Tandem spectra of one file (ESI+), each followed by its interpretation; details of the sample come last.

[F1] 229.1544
- 70.066/7.1
- 96.082/5.6
- 110.071/50.6
- 113.964/10.3
- 114.054/9.7
- 118.087/13.9 "C5H12NO2+"
- 124.076/9.9 "C7H10NO+"
- 142.086/100.0 "C7H12NO2+ (C4H9NO lost)"
- 156.077/8.0
- 229.155/87.5 "precursor"
ID: [M]+ of C11H21N2O3; best candidate, uncertain: Tmap, CC(C(=O)N1CCCC1C(=O)[O-])[N+](C)(C)C. A better scan would help confirm this. Confidence 0.63. RT = 0.3 min.
Candidates for C11H20N2O3 [M]+, with the chance of each: Tmap, CC(C(=O)N1CCCC1C(=O)[O-])[N+](C)(C)C: 63% | none of these: 37%

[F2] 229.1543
- 70.066/10.8 "C4H8N+"
- 96.081/6.8 "C6H10N+"
- 114.055/9.3 "C5H8NO2+"
- 114.091/3.3
- 116.070/2.7
- 124.076/5.4 "C7H10NO+"
- 142.086/100.0 "C7H12NO2+ (C4H9NO lost)"
- 143.090/5.5
- 167.082/5.0 "C8H11N2O2+ (C3H10O lost)"
- 229.154/81.3 "precursor"
ID: [M]+ of C11H21N2O3; best candidate, uncertain: Tmap, CC(C(=O)N1CCCC1C(=O)[O-])[N+](C)(C)C. Confidence 0.68. RT = 0.3 min.
Candidates, with the chance of each: Tmap, CC(C(=O)N1CCCC1C(=O)[O-])[N+](C)(C)C as [M]+: 68% | C[N+](C)(C)CCC(=O)N1CCCC1C(=O)O as [M]+ (in silico): 3% | none of these: 29%

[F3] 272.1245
- 123.056/67.4 "C6H7N2O+"
- 148.087/39.7 "C8H10N3+"
- 150.102/41.2 "C8H12N3+"
- 151.050/10.3 "C7H7N2O2+"
- 152.081/13.7 "C7H10N3O+"
- 176.082/6.3 "C9H10N3O+ (C2H8O4 lost)"
- 194.092/100.0 "C9H12N3O2+ (C2H6O3 lost)"
- 195.095/15.4
- 196.108/8.4 "C9H14N3O2+ (C2H4O3 lost)"
- 240.097/39.1 "C10H14N3O4+ (CH4O lost)"
ID: Best ion formula, uncertain: C11H18N3O5+. Confidence 0.59. RT = 0.4 min.
Candidates for C11H17N3O5 [M+H]+, with the chance of each: COC(C)C(NC(Cc1cnc[nH]1)C(=O)O)C(=O)O (in silico): 14% | none of these: 86%

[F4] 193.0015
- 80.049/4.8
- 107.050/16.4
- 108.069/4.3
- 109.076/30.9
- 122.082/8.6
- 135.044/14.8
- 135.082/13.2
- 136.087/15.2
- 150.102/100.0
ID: Not annotated. RT = 0.8 min

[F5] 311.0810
- 92.050/10.5 "C6H6N+"
- 108.044/38.0 "C6H6NO+"
- 154.061/10.9 "C6H8N3O2+"
- 155.068/6.9
- 156.011/33.1 "C6H6NO2S+"
- 156.077/100.0 "C6H10N3O2+"
- 173.058/8.7
- 218.023/6.9 "C6H8N3O4S+ (C6H7N lost)"
- 245.103/8.8 "C12H13N4O2+ (H2O2S lost)"
- 311.081/13.8 "precursor"
ID: [M+H]+ of C12H14N4O4S, probably Sulfadimethoxine, COc1cc(NS(=O)(=O)c2ccc(N)cc2)nc(OC)n1. Confidence 0.79. RT = 4.3 min.
Candidates for C12H14N4O4S [M+H]+, with the chance of each: Sulfadimethoxine, COc1cc(NS(=O)(=O)c2ccc(N)cc2)nc(OC)n1: 79% | sulphamoprine, COc1cc(OC)nc(NS(=O)(=O)c2ccc(N)cc2)n1: 9% | Sulfadoxine, COc1ncnc(NS(=O)(=O)c2ccc(N)cc2)c1OC: 5% | none of these: 7%

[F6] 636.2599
- 162.021/19.8
- 179.048/83.0 "C5H11N2O3S+"
- 215.109/17.7
- 233.059/26.9
- 273.186/32.0 "C18H25O2+"
- 283.170/16.0
- 301.180/28.6 "C19H25O3+"
- 308.091/100.0
- 309.093/22.0
- 329.174/12.9
ID: Best ion formula, uncertain: C30H42N3O10S+. Likely class: Carboxylic acids and derivatives. Confidence 0.69. RT = 4.6 min.
Candidates for C30H41N3O10S [M+H]+, with the chance of each: CC(C)c1cc2c(c(O)c1O)C13CCCC(C)(C)C1C(OC3=O)C2SCC(NC(=O)CCC(N)C(=O)O)C(=O)NCC(=O)O (in silico): 7% | CC(C)c1cc2c(c(O)c1O)C13CCCC(C)(C)C1C(SCC(NC(=O)CCC(N)C(=O)O)C(=O)NCC(=O)O)C2OC3=O (in silico): 4% | none of these: 89%

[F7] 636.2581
- 162.021/31.7
- 179.048/78.4 "C5H11N2O3S+"
- 233.059/31.0 "C8H13N2O4S+"
- 259.095/12.5
- 273.184/25.9
- 283.170/25.4
- 301.178/29.6 "C17H23N3O2+•"
- 308.091/100.0
- 309.095/13.8
- 329.176/12.9
ID: Best ion formula, uncertain: C30H42N3O10S+. Confidence 0.69. RT = 4.6 min.
Candidates for C30H41N3O10S [M+H]+, with the chance of each: CC(C)c1cc2c(c(O)c1O)C13CCCC(C)(C)C1C(OC3=O)C2SCC(NC(=O)CCC(N)C(=O)O)C(=O)NCC(=O)O (in silico): 7% | CC(C)c1cc2c(c(O)c1O)C13CCCC(C)(C)C1C(SCC(NC(=O)CCC(N)C(=O)O)C(=O)NCC(=O)O)C2OC3=O (in silico): 4% | none of these: 89%

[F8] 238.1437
- 108.080/3.9
- 109.063/8.3
- 119.087/3.8
- 136.113/26.5 "C9H14N+"
- 137.096/6.3 "C9H13O+"
- 148.076/21.0 "C9H10NO+ (C4H10O2 lost)"
- 149.081/4.8
- 178.123/100.0 "C11H16NO+ (C2H4O2 lost)"
- 179.127/8.5
- 238.145/9.3 "precursor"
ID: C13H20NO3+; most likely C13H19NO3 as [M+H]+. No structure assigned. Confidence 0.86. RT = 5.4 min

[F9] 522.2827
- 88.040/5.1 "C3H6NO2+"
- 95.086/5.3 "C7H11+"
- 98.984/11.6 "H4O4P+"
- 155.010/11.7 "C3H8O5P+"
- 173.021/14.0 "C3H10O6P+"
- 263.237/12.0 "C18H31O+"
- 337.274/100.0 "C21H37O3+"
- 338.277/25.6
- 350.268/11.6 "C21H36NO3+"
- 351.270/4.8
ID: Likely the lipid LPS 18:2 (C24H44NO9P, [M+H]+). Confidence 0.72. RT = 6.7 min

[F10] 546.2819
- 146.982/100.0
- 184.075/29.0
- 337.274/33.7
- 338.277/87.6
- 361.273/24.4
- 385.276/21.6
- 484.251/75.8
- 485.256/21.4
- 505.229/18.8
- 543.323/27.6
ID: Composition C26H45NO9P+; not identified further. A better scan would help confirm this. RT = 6.7 min

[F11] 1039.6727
- 184.073/100.0 "C5H15NO4P+"
- 185.076/4.7
- 483.252/2.4
- 520.340/57.5
- 521.344/15.1
- 522.348/3.1
- 542.321/7.1
- 544.340/2.7
- 566.320/3.5
- 1039.674/13.3 "precursor"
ID: Best ion formula, uncertain: C52H101N2O14P2+. Confidence 0.78. RT = 6.7 min

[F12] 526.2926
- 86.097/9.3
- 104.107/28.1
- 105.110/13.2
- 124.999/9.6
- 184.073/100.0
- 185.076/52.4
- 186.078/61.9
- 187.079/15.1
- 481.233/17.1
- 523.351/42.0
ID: Tentatively the lipid LPE 22:6 (C27H44NO7P, [M+H]+). RT = 6.8 min

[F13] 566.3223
- 86.097/4.4 "C5H12N+"
- 104.107/27.2 "C5H14NO+"
- 146.981/16.1 "C2H5NaO4P+"
- 184.073/28.6
- 361.271/3.8
- 463.219/2.3
- 507.249/100.0 "C25H41NaO7P+ (C3H9N lost)"
- 508.252/28.3
- 509.255/5.4
- 566.321/13.3 "precursor"
ID: Likely the lipid LPC 20:4 (C28H50NO7P, [M+Na]+). Confidence 0.86. RT = 6.8 min

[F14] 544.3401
- 86.097/5.0 "C5H12N+"
- 104.107/23.9 "C5H14NO+"
- 125.000/8.1 "C2H6O4P+"
- 146.981/3.0
- 184.073/100.0 "C5H15NO4P+"
- 185.077/6.0
- 483.248/14.7
- 484.253/3.0
- 526.329/4.0 "C28H49NO6P+ (H2O lost)"
- 544.340/16.7 "precursor"
ID: Likely the lipid LPC 20:4 (C28H50NO7P, [M+H]+). Confidence 0.88. RT = 6.8 min

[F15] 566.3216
- 104.108/25.4 "C5H14NO+"
- 146.982/27.0 "C2H5NaO4P+"
- 184.074/28.1
- 361.275/7.1 "C23H37O3+"
- 383.254/3.5
- 463.235/2.7
- 507.249/100.0 "C25H41NaO7P+ (C3H9N lost)"
- 508.254/26.7
- 509.254/7.3
- 566.324/10.2 "precursor"
ID: Likely the lipid LPC 20:4 (C28H50NO7P, [M+Na]+). Confidence 0.86. RT = 6.8 min

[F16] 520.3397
- 104.108/21.0 "C5H14NO+"
- 124.999/8.1
- 146.982/31.8
- 184.073/100.0 "C5H15NO4P+"
- 185.076/7.4
- 313.274/33.1 "C19H37O3+"
- 339.289/9.3 "C21H39O3+"
- 459.250/21.8
- 518.322/9.4
- 520.339/21.9 "precursor"
ID: Tentatively the lipid LPC 18:2 (C26H50NO7P, [M+H]+). Confidence 0.54. RT = 6.9 min

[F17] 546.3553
- 86.097/4.3 "C5H12N+"
- 104.107/21.4 "C5H14NO+"
- 125.000/6.5 "C2H6O4P+"
- 146.981/8.5
- 184.073/100.0 "C5H15NO4P+"
- 185.077/6.7
- 339.289/6.6 "C21H39O3+"
- 485.263/5.2
- 528.345/3.8
- 546.356/23.9 "precursor"
ID: Likely the lipid LPC 20:3 (C28H52NO7P, [M+H]+). Confidence 0.73. RT = 7.0 min

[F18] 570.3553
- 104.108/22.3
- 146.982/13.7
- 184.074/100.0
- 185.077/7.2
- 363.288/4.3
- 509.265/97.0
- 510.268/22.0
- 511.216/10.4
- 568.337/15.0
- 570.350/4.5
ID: Composition C30H53NO7P+; not identified further. A better scan would help confirm this. Much of the strong signal is not assigned to this ion. RT = 7.1 min

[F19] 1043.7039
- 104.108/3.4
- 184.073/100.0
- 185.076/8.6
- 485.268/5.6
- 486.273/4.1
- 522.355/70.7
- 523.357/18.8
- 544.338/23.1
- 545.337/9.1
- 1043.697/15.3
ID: Composition C52H105N2O14P2+; not identified further. RT = 7.1 min

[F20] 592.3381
- 104.108/14.9
- 146.982/14.7 "C2H5NaO4P+"
- 387.295/7.0
- 389.306/4.7 "C25H41O3+"
- 489.244/3.9
- 491.251/4.7
- 509.263/14.5 "C25H43NaO7P+ (C5H9N lost)"
- 533.264/100.0 "C27H43NaO7P+ (C3H9N lost)"
- 534.267/26.8
- 592.337/12.8 "precursor"
ID: Tentatively the lipid LPC 22:5 (C30H52NO7P, [M+Na]+). Confidence 0.54. RT = 7.1 min

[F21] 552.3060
- 120.966/56.1
- 164.008/46.5 "C2H8NNaO4P+"
- 195.002/9.8 "C3H9NaO6P+"
- 389.305/100.0
- 390.309/29.0
- 411.286/26.7 "C25H40NaO3+"
- 412.295/10.4 "C21H44NNaO3P+"
- 509.263/70.0 "C25H43NaO7P+ (C2H5N lost)"
- 510.263/23.4
- 552.307/30.7 "precursor"
ID: Likely the lipid LPE 22:4 (C27H48NO7P, [M+Na]+). Confidence 0.90. RT = 7.1 min

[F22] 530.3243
- 95.086/9.4 "C7H11+"
- 104.108/15.0 "C5H14NO+"
- 107.086/10.1 "C8H11+"
- 184.072/41.9
- 339.290/13.8 "C21H39O3+"
- 389.307/100.0 "C25H41O3+"
- 390.311/31.3
- 485.265/35.8 "C25H42O7P+ (C2H7N lost)"
- 486.264/12.2 "C24H41NO7P+ (C3H8 lost)"
- 522.354/25.9
ID: Composition C27H49NO7P+; not identified further. A better scan would help confirm this. Confidence 0.98. RT = 7.2 min

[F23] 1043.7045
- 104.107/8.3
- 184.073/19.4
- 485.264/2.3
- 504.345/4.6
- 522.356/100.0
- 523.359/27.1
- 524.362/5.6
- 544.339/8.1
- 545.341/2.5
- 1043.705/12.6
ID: Composition C52H105N2O14P2+; not identified further. Much of the strong signal is not assigned to this ion. RT = 7.2 min

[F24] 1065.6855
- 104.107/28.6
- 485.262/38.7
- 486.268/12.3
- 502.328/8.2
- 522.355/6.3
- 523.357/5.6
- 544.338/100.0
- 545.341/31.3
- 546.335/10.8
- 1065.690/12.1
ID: Composition C52H104N2NaO14P2+; not identified further. Much of the strong signal is not assigned to this ion. RT = 7.2 min

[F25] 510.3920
- 86.097/12.8 "C5H12N+"
- 104.107/77.3 "C5H14NO+"
- 125.000/25.5 "C2H6O4P+"
- 166.064/8.5 "C5H13NO3P+"
- 181.027/10.8
- 184.073/100.0 "C5H15NO4P+"
- 185.079/7.3
- 240.099/20.5 "C8H19NO5P+"
- 508.375/73.7
- 510.391/42.3 "precursor"
ID: C26H57NO6P+; most likely C26H56NO6P as [M+H]+. No structure assigned. Likely class: Glycerophospholipids. Confidence 0.98. RT = 7.8 min

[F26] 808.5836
- 146.981/63.0 "C2H5NaO4P+"
- 184.074/26.5
- 603.530/20.1
- 604.536/12.7
- 625.518/43.5
- 626.525/20.4 "C35H74NNaO4P+"
- 749.510/51.6 "C41H75NaO8P+ (C3H9N lost)"
- 750.515/29.6 "C41H76NaO8P+•"
- 751.516/10.8
- 808.584/100.0 "precursor"
ID: Composition C44H84NNaO8P+; not identified further. Likely class: Glycerophospholipids. Confidence 0.95. RT = 8.5 min

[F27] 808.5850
- 146.982/58.4 "C2H5NaO4P+"
- 603.535/21.2
- 604.539/9.5
- 625.517/50.6
- 626.521/23.3
- 627.524/5.0
- 749.511/61.1 "C41H75NaO8P+ (C3H9N lost)"
- 750.514/27.2
- 751.518/6.8
- 808.583/100.0 "precursor"
ID: C44H84NNaO8P+; most likely C44H84NO8P as [M+Na]+. No structure assigned. Likely class: Glycerophospholipids. Confidence 0.71. RT = 8.5 min

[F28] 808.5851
- 146.982/83.4 "C2H5NaO4P+"
- 184.074/9.5
- 603.536/28.2 "C39H71O4+"
- 604.540/13.8
- 625.518/61.9
- 626.522/29.5
- 749.510/63.0 "C41H75NaO8P+ (C3H9N lost)"
- 750.514/33.5
- 751.517/6.9
- 808.585/100.0 "precursor"
ID: C44H84NNaO8P+; most likely C44H84NO8P as [M+Na]+. No structure assigned. Confidence 0.71. RT = 8.9 min

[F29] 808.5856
- 146.982/71.9 "C2H5NaO4P+"
- 184.074/6.1
- 603.537/22.7 "C39H71O4+"
- 604.540/11.6
- 625.519/54.4
- 626.522/24.7
- 749.512/58.9 "C41H75NaO8P+ (C3H9N lost)"
- 750.515/28.4
- 751.518/6.3
- 808.586/100.0 "precursor"
ID: C44H84NNaO8P+; most likely C44H84NO8P as [M+Na]+. No structure assigned. Confidence 0.71. RT = 9.0 min

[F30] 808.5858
- 86.097/7.9 "C5H12N+"
- 146.982/100.0 "C2H5NaO4P+"
- 184.074/18.9
- 603.537/32.3 "C39H71O4+"
- 604.541/15.3
- 625.519/53.2
- 626.522/24.9
- 749.511/48.8 "C41H75NaO8P+ (C3H9N lost)"
- 750.515/23.6
- 808.586/59.9 "precursor"
ID: C44H84NNaO8P+; most likely C44H84NO8P as [M+Na]+. No structure assigned. Likely class: Glycerophospholipids. Confidence 0.70. RT = 9.0 min

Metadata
Source given for the study: food metagenome
Acquired on: maXis
Study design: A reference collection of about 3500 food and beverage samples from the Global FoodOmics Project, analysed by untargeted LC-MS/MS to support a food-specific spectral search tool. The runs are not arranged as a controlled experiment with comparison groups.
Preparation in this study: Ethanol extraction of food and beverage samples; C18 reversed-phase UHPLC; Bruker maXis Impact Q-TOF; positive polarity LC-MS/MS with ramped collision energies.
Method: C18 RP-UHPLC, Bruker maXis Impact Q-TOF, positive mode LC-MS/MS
Extract: ethanol
Material: food and beverage
Project: Global Foodomics dataset 3500
